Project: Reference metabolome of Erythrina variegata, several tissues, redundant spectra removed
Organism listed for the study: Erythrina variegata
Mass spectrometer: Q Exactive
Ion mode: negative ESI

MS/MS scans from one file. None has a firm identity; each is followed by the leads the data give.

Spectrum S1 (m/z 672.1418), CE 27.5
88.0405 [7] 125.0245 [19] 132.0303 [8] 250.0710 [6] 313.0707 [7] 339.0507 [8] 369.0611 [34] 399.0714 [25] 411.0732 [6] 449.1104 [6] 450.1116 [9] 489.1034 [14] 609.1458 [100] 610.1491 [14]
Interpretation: By mass alone: 125.0245 C6H5O3-, 88.0405 C3H6NO2-. Tentative formulas, best first: C20H35NO22P-, score 0.08.

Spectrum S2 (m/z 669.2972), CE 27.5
59.0138 [95] [C2H3O2-] 71.0138 [36] [C3H3O2-] 85.0295 [11] [C4H5O2-] 89.0244 [29] [C3H5O3-] 99.0452 [16] [C5H7O2-] 101.0244 [23] [C4H5O3-] 113.0245 [14] [C5H5O3-] 119.0348 [11] [C4H7O4-] 207.1386 [11] [C13H19O2-] 209.1182 [50] [C12H17O3-] 471.2226 [11] [C23H35O10- (loss of C6H14O7)] 489.2341 [81] [C23H37O11- (loss of C6H12O6)] 490.2376 [10] 669.2979 [100] [C29H49O17- (precursor)]
Interpretation: Ion formula probably C29H49O17-. (p = 0.57)

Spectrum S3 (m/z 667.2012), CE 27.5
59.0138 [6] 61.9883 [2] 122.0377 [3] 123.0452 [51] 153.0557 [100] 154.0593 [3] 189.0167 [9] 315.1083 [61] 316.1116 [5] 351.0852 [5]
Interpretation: By mass alone: 153.0557 C8H9O3-, 123.0452 C7H7O2-, 59.0138 C2H3O2-.

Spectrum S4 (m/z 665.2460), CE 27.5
71.0138 [20] [C3H3O2-] 72.9930 [14] [C2HO3-] 96.9600 [6] 113.0244 [8] [C5H5O3-] 115.0037 [18] [C4H3O4-] 119.0502 [50] [C8H7O-] 133.0142 [48] [C4H5O5-] 151.0036 [5] 163.0400 [100] [C9H7O3-] 269.0450 [16] [C15H9O5-] 270.0483 [9] 271.0543 [10] 279.0505 [9] [C13H11O7-] 289.0562 [6] [C11H13O9-]
Interpretation: Likely formula C32H42O15 ([M-H]-, ion C32H41O15-). (p = 0.72)

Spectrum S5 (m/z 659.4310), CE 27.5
59.0138 [100] [C2H3O2-]
Interpretation: Ion formula probably C42H59O6-. (p = 0.83)

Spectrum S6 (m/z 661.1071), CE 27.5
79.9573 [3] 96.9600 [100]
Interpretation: Reads as inorganic or metal-containing ion. (p = 0.65)

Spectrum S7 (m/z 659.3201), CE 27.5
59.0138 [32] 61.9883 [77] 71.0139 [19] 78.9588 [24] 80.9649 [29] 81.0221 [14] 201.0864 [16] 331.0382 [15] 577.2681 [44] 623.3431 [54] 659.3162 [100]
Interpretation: Losses from the precursor: HCl to 623.3431. By mass alone: 71.0139 C3H3O2-, 59.0138 C2H3O2-.

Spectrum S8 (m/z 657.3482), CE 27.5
59.0138 [13] [C2H3O2-] 71.0138 [10] [C3H3O2-] 96.9600 [8] 125.0972 [14] [C8H13O-] 171.1025 [10] [C9H15O3-] 211.1339 [11] [C12H19O3-] 233.1545 [40] [C15H21O2-] 327.0508 [30] [C17H11O7-] 357.0609 [16] [C18H13O8-] 385.2379 [9] [C24H33O4-] 403.2486 [19] [C24H35O5-] 421.2584 [8] [C24H37O6-] 639.3376 [31] [C33H51O12- (loss of H2O)] 657.3485 [100] [C33H53O13- (precursor)]
Interpretation: Likely formula C33H54O13 ([M-H]-, ion C33H53O13-). (p = 0.78)

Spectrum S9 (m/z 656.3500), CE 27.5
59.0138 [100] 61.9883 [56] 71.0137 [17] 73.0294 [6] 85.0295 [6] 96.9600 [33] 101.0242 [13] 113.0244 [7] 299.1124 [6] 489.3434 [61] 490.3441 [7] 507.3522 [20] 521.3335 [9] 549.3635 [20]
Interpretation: By mass alone: 113.0244 C5H5O3-, 101.0242 C4H5O3-, 85.0295 C4H5O2-, 73.0294 C3H5O2-, 71.0137 C3H3O2-, 59.0138 C2H3O2-.

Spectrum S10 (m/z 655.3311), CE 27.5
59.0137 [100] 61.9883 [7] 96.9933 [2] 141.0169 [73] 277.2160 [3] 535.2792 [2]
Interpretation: By mass alone: 59.0137 C2H3O2-.

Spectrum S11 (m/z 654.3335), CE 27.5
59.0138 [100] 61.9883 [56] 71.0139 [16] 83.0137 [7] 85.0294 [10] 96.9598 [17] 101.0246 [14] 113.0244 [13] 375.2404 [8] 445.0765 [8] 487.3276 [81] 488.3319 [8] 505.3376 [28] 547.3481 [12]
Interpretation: Tentative formulas, best first: C29H52NO15-, score 0.76. Under C29H52NO15-: fragments: 547.3481 C28H51O10-, 505.3376 C26H49O9-, 487.3276 C26H47O8-, 375.2404 C19H35O7-, 113.0244 C5H5O3-, 101.0246 C4H5O3-, 85.0294 C4H5O2-, 83.0137 C4H3O2-, 71.0139 C3H3O2-, 59.0138 C2H3O2-.

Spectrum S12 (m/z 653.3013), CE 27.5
78.9590 [100] [O3P-] 149.0008 [5] [C4H6O4P-] 205.1596 [2] 285.1253 [4] [C14H22O4P-] 355.1689 [2] 447.1348 [5] [C19H29O8P2-] 653.3007 [62] [C33H51O9P2- (precursor)]
Interpretation: Ion formula probably C33H51O9P2-. (p = 0.64)

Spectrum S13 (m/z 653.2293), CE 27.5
59.0137 [100] [C2H3O2-] 71.0138 [21] [C3H3O2-] 73.0293 [7] [C3H5O2-] 85.0294 [9] [C4H5O2-] 101.0243 [19] [C4H5O3-] 113.0244 [10] [C5H5O3-] 123.0452 [36] [C7H7O2-] 153.0556 [67] [C8H9O3-] 161.0453 [14] [C6H9O5-] 207.0271 [8] 251.1132 [42] [C10H19O7-] 293.1239 [49] [C12H21O8-] 315.1080 [13] [C14H19O8-] 337.0903 [30]
Interpretation: Ion formula probably C27H41O18-. (p = 0.61)

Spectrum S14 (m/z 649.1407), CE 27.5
117.0345 [3] 268.0374 [29] [C15H8O5-•] 269.0452 [100] [C15H9O5-] 270.0487 [7] 545.1298 [44] [C26H25O13- (loss of C3H4O4)] 546.1335 [7]
Interpretation: Tentatively O=C(O)CC(=O)OCC1(O)COC(OC2C(Oc3cc(O)c4c(=O)cc(-c5ccc(O)cc5)oc4c3)OC(CO)C(O)C2O)C1O or a related isomer (C29H30O17, [M-H]-). Likely class: Flavonoids. (p = 0.53).
Chance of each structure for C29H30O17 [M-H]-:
Malonylapiin, O=C(O)CC(=O)OCC1OC(Oc2cc(O)c3c(=O)cc(-c4ccc(O)cc4)oc3c2)C(OC2OCC(O)(CO)C2O)C(O)C1O: 0.24
O=C(O)CC(=O)OCC1(O)COC(OC2C(Oc3cc(O)c4c(=O)cc(-c5ccc(O)cc5)oc4c3)OC(CO)C(O)C2O)C1O: 0.13
O=C(O)CC(=O)Oc1ccc(-c2cc(=O)c3c(O)cc(OC4OC(CO)C(O)C(O)C4OC4OCC(O)(CO)C4O)cc3o2)cc1: 0.06
none of these: 0.57

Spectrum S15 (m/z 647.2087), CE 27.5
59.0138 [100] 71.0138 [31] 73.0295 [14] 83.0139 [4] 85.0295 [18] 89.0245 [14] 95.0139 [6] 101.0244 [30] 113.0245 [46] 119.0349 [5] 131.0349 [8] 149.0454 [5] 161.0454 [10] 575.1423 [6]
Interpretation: By mass alone: 113.0245 C5H5O3-, 101.0244 C4H5O3-, 95.0139 C5H3O2-, 89.0245 C3H5O3-, 85.0295 C4H5O2-, 73.0295 C3H5O2-, 71.0138 C3H3O2-, 59.0138 C2H3O2-. Tentative formulas, best first: C30H35N2O14-, score 0.35.

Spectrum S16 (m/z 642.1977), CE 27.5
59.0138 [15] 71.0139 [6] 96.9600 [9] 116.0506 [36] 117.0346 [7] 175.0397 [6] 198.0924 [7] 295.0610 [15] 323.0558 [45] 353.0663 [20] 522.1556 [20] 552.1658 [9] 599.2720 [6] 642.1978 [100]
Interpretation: Tentative formulas, best first: C35H32NO11-, score 0.62. Under C35H32NO11-: assigned ions: 552.1658 C32H26NO8-, 522.1556 C31H24NO7-, 353.0663 C19H13O7-, 323.0558 C18H11O6-, 295.0610 C17H11O5-, 198.0924 C13H12NO-, 175.0397 C10H7O3-, 117.0346 C8H5O-, 116.0506 C8H6N-, 71.0139 C3H3O2-, 59.0138 C2H3O2-.

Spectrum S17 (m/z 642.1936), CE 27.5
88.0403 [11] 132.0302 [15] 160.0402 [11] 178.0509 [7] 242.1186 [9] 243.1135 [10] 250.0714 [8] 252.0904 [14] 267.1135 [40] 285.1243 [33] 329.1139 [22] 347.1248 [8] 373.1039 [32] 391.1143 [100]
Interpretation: By mass alone: 88.0403 C3H6NO2-. Tentative formulas, best first: C30H32N3O13-, score 0.24.

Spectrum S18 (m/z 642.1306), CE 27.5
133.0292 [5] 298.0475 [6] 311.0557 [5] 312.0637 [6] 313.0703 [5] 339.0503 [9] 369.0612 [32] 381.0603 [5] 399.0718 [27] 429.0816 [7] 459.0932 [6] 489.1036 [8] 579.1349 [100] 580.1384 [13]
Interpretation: Tentative formulas, best first: C19H33NO21P-, score 0.13.

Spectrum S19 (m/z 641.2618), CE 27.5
59.0138 [32] [C2H3O2-] 122.0612 [38] [C7H8NO-] 152.0715 [46] [C8H10NO2-] 211.1341 [29] [C12H19O3-] 213.1029 [33] [C13H13N2O-] 239.1186 [17] [C15H15N2O-] 269.0451 [54] [C15H9O5-] 285.1240 [62] [C16H17N2O3-] 358.1552 [22] [C22H20N3O2-] 400.1652 [19] [C21H24N2O6-•] 565.2448 [90] [C33H33N4O5- (loss of C2H4O3)] 609.2349 [100] [C34H33N4O7- (loss of CH4O)] 610.2386 [15] 641.2587 [33] [C35H37N4O8- (precursor)]
Interpretation: Tentatively Ep-PxB-6, C=CC1=C(C)C(=Cc2[nH]c(C3c4[nH]c(Cc5[nH]c(C=O)c(C)c5CCO)c(C)c4C(=O)C3C(=O)OC)c(CCC(=O)O)c2C)NC1=O or a related isomer (C35H38N4O8, [M-H]-). Likely class: Tetrapyrroles and derivatives. (p = 0.58).
Chance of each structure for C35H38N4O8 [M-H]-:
Ep-PxB-6, C=CC1=C(C)C(=Cc2[nH]c(C3c4[nH]c(Cc5[nH]c(C=O)c(C)c5CCO)c(C)c4C(=O)C3C(=O)OC)c(CCC(=O)O)c2C)NC1=O: 0.26
none of these: 0.74

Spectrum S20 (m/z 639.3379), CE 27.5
59.0138 [20] [C2H3O2-] 71.0138 [15] [C3H3O2-] 101.0243 [11] [C4H5O3-] 125.0972 [13] [C8H13O-] 171.1026 [35] [C9H15O3-] 209.1181 [13] [C12H17O3-] 211.1337 [16] [C12H19O3-] 233.1544 [34] [C15H21O2-] 249.1493 [17] [C15H21O3-] 385.2380 [24] [C24H33O4-] 403.2485 [31] [C24H35O5-] 621.3274 [100] [C33H49O11- (loss of H2O)] 622.3308 [15] 639.3378 [38] [C33H51O12- (precursor)]
Interpretation: Ion formula probably C33H51O12-. (p = 0.63)

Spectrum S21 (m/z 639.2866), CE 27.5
59.0138 [100] [C2H3O2-] 71.0138 [41] [C3H3O2-] 85.0295 [11] [C4H5O2-] 89.0244 [30] [C3H5O3-] 99.0452 [15] [C5H7O2-] 101.0244 [26] [C4H5O3-] 113.0245 [14] [C5H5O3-] 119.0351 [10] [C4H7O4-] 137.0244 [12] [C7H5O3-] 209.1181 [56] [C12H17O3-] 441.2133 [13] [C22H33O9- (loss of C6H14O7)] 459.2233 [90] [C22H35O10- (loss of C6H12O6)] 460.2279 [9] 639.2858 [91] [C28H47O16- (precursor)]
Interpretation: Ion formula probably C28H47O16-. (p = 0.65)

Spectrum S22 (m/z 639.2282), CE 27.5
59.0138 [12] [C2H3O2-] 132.0216 [7] 134.0374 [18] [C8H6O2-•] 149.0244 [11] [C8H5O3-] 150.0322 [34] [C8H6O3-•] 160.0164 [46] 165.0555 [30] [C9H9O3-] 175.0399 [63] [C10H7O3-] 193.0505 [19] [C10H9O4-] 195.0662 [16] [C10H11O4-] 341.1024 [13] [C19H17O6-] 443.1554 [100] [C20H27O11- (loss of C10H12O4)] 444.1599 [8] 639.2341 [11] [C30H39O15- (precursor)]
Interpretation: Ion formula probably C30H39O15-. (p = 0.59)

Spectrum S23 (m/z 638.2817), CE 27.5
58.0297 [12] [C2H4NO-] 59.0136 [3] 60.9930 [3] 70.0297 [5] [C3H4NO-] 71.0137 [4] 88.9880 [13] [C2HO4-] 91.0552 [3] 147.0452 [21] [C9H7O2-] 162.0561 [4] [C9H8NO2-] 163.0397 [4] 164.0715 [56] [C9H10NO2-] 206.0820 [100] [C11H12NO3-] 207.0859 [5] 300.1238 [3]
Interpretation: Ion formula probably C31H44NO13-. (p = 0.66)

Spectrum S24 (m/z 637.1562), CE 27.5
59.0138 [15] [C2H3O2-] 71.0138 [10] [C3H3O2-] 117.0346 [16] [C8H5O-] 149.0243 [21] [C8H5O3-] 207.0872 [9] [C8H15O6-] 275.0769 [14] [C11H15O8-] 281.0453 [10] [C16H9O5-] 283.0611 [53] [C16H11O5-] 311.0558 [100] [C17H11O6-] 323.0556 [13] [C18H11O6-] 341.0659 [11] [C18H13O7-] 413.0875 [52] [C21H17O9-] 431.0977 [16] [C21H19O10-] 637.1555 [48] [C32H29O14- (precursor)]
Interpretation: Tentatively COc1cc(C=CC(=O)OC2C(c3c(O)cc4oc(-c5ccc(O)cc5)cc(=O)c4c3O)OC(CO)C(O)C2O)cc(OC)c1O or a related isomer (C32H30O14, [M-H]-). (p = 0.51).
Chance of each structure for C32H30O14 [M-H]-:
COc1cc(C=CC(=O)OC2C(c3c(O)cc4oc(-c5ccc(O)cc5)cc(=O)c4c3O)OC(CO)C(O)C2O)cc(OC)c1O: 0.21
COc1cc(C=CC(=O)OC2C(c3c(O)cc(O)c4c(=O)cc(-c5ccc(O)cc5)oc34)OC(CO)C(O)C2O)cc(OC)c1O (in silico): 0.05
COc1cc(C=CC(=O)OCC2OC(c3c(O)cc4oc(-c5ccc(O)cc5)cc(=O)c4c3O)C(O)C(O)C2O)cc(OC)c1O (in silico): 0.04
COc1cc(C=CC(=O)Oc2cc3oc(-c4ccc(O)cc4)cc(=O)c3c(O)c2C2OC(CO)C(O)C(O)C2O)cc(OC)c1O: 0.03
none of these: 0.67

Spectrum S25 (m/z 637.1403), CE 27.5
59.0138 [4] [C2H3O2-] 71.0138 [3] 256.0370 [3] 284.0324 [62] [C15H8O6-•] 285.0374 [6] 299.0559 [100] [C16H11O6-] 300.0593 [6] 517.2629 [2] 637.1404 [14] [C28H29O17- (precursor)]
Interpretation: Tentatively COc1cc(-c2cc(=O)c3c(O)cc(OC4OC(CO)C(O)C(O)C4OC4OC(C(=O)O)C(O)C(O)C4O)cc3o2)ccc1O or a related isomer (C28H30O17, [M-H]-). Likely class: Flavonoids. (p = 0.53)

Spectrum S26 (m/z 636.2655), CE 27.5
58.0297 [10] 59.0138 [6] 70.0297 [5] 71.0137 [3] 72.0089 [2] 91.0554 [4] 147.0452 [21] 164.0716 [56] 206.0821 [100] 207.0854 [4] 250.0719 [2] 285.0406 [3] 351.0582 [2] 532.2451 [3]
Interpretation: By mass alone: 70.0297 C3H4NO-, 59.0138 C2H3O2-, 58.0297 C2H4NO-.

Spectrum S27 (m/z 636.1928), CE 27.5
59.0137 [9] [C2H3O2-] 71.0138 [10] [C3H3O2-] 88.0404 [70] [C3H6NO2-] 101.0245 [4] 113.0246 [4] 114.0197 [5] [C4H4NO3-] 115.0037 [13] [C4H3O4-] 132.0302 [99] [C4H6NO4-] 135.0453 [5] [C8H7O2-] 250.0718 [100] [C12H12NO5-] 251.0749 [5] 285.0411 [9] [C15H9O6-] 351.0574 [6] [C12H15O12-] 532.2463 [4]
Interpretation: Ion formula probably C29H34NO15-. (p = 0.87)

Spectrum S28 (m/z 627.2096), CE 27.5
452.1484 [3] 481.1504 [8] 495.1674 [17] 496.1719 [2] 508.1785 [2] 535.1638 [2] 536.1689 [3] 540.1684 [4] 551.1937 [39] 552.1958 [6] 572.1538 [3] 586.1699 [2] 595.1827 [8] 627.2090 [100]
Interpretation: Losses from the precursor: CH4O to 595.1827, C5H8O4 to 495.1674.

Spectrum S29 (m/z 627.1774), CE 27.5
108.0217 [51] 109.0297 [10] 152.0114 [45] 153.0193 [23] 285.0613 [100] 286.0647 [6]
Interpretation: Tentative formulas, best first: C24H35O19-, score 0.88. Under C24H35O19-: peaks explained: 285.0613 C12H13O8-, 153.0193 C7H5O4-, 109.0297 C6H5O2-.
